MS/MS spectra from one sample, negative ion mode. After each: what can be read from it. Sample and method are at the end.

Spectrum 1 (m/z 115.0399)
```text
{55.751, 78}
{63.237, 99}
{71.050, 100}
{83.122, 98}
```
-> Composition C5H7O3-; not identified further. This scan alone may not settle the call. Some main peaks are unassigned, so the spectrum may be mixed. The spectrum may be mixed. tR 11.8 min. Collision energy 35.

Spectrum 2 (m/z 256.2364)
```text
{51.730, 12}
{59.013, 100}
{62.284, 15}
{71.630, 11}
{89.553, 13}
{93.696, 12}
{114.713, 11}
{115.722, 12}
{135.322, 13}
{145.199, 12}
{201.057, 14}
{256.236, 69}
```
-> Composition C16H31O2-; not identified further. The selected precursor is its M+1 isotope peak. tR 11.8 min. Collision energy 35.

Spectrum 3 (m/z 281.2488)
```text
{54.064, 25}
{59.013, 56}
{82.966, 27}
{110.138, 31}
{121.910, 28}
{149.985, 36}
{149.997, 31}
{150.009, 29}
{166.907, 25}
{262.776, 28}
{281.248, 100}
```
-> Best ion formula, uncertain: C18H33O2-. This scan alone may not settle the call. Some main peaks are unassigned, so the spectrum may be mixed. tR 11.8 min. Collision energy 35.

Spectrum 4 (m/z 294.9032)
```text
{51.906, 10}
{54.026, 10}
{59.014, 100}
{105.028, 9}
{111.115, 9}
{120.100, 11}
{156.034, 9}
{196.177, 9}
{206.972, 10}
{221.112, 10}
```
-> Likely salt cluster ion: C4H6O8ClK2-. This scan alone may not settle the call. Confidence 0.94. tR 11.8 min. Collision energy 35.

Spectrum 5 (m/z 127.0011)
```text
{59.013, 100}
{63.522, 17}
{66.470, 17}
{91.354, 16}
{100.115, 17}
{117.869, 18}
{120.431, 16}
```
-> Best ion formula, uncertain: C3H4NaO4-. This ion alone may not settle the call. Some main peaks are unassigned, so the spectrum may be mixed. tR 11.8 min. Collision energy 35.

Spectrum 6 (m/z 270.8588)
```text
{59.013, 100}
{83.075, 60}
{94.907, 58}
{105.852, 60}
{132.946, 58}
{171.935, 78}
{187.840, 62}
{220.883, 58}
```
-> Reads as inorganic or metal-containing ion. Confidence 0.65. tR 11.8 min. Collision energy 35.

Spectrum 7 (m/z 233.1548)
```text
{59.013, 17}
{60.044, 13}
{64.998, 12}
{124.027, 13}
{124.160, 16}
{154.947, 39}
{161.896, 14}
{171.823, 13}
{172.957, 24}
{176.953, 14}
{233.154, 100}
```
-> Best ion formula, uncertain: C15H21O2-. This scan alone may not settle the call. Some main peaks are unassigned, so the spectrum may be mixed. tR 11.8 min. Collision energy 35.

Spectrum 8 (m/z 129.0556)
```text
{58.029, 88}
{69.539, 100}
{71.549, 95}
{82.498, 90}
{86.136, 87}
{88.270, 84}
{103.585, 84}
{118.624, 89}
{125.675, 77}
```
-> Best ion formula, uncertain: C6H9O3-. This scan alone may not settle the call. Some main peaks are unassigned, so the spectrum may be mixed. tR 11.8 min. Collision energy 35.

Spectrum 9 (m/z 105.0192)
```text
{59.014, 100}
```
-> Best ion formula, uncertain: C3H5O4-. Confidence 0.89. tR 11.8 min. Collision energy 35.
Peaks:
- m/z 59.014 C2H3O2- loss of CH2O2

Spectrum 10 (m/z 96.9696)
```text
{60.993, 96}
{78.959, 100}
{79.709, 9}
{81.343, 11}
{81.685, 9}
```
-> Ion CH2ClO3-, likely [M-H]- of CH3ClO3; structure open. This scan alone may not settle the call. Confidence 0.79. tR 11.8 min. Collision energy 35.
Peaks:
- m/z 78.959 CClO2- loss of H2O
- m/z 60.993 CHO3- loss of HCl
Structure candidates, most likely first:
- chloromethanetriol, OC(O)(O)Cl as [M-H]-: 0.28
- Carbonic acid, O=C(O)O as [M+Cl]-: 0.09
- other: 0.63

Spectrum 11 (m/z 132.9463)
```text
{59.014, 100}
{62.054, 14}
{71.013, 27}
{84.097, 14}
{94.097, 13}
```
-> No formula scored well. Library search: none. tR 11.8 min. Collision energy 35.

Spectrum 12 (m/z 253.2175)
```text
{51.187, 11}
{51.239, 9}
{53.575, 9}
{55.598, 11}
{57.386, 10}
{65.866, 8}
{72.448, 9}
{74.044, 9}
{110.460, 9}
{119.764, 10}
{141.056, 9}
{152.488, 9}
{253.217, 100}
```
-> Best ion formula, uncertain: C16H29O2-. This scan alone may not settle the call. tR 11.9 min. Collision energy 35.

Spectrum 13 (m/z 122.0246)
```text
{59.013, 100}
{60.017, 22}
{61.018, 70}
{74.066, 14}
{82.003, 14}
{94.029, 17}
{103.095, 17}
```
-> Ion C6H4NO2-, likely [M-H]- of C6H5NO2; structure open. tR 11.9 min. Collision energy 35.

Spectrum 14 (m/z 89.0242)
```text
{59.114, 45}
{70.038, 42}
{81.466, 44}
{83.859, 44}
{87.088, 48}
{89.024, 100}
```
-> Best ion formula, uncertain: C3H5O3-. This scan alone may not settle the call. Some main peaks are unassigned, so the spectrum may be mixed. tR 11.9 min. Collision energy 35.

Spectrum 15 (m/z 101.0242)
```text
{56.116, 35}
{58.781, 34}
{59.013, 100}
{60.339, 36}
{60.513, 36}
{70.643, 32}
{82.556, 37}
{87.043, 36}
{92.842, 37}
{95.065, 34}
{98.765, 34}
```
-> Composition C4H5O3-; not identified further. This scan alone may not settle the call. Some main peaks are unassigned, so the spectrum may be mixed. tR 11.9 min. Collision energy 35.

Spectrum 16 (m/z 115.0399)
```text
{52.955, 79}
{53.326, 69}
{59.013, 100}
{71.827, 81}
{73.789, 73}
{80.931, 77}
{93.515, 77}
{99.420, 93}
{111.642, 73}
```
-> Composition C5H7O3-; not identified further. This scan alone may not settle the call. Some main peaks are unassigned, so the spectrum may be mixed. The spectrum may be mixed. tR 11.9 min. Collision energy 35.

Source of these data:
Species: Vibrio cholerae
MS platform: Thermo Fusion Orbitrap
Sample: method: hilic neg; strain: N16961 background; material: bacterial cells; factor: mutanat; sample source: Bacterial origin
Study: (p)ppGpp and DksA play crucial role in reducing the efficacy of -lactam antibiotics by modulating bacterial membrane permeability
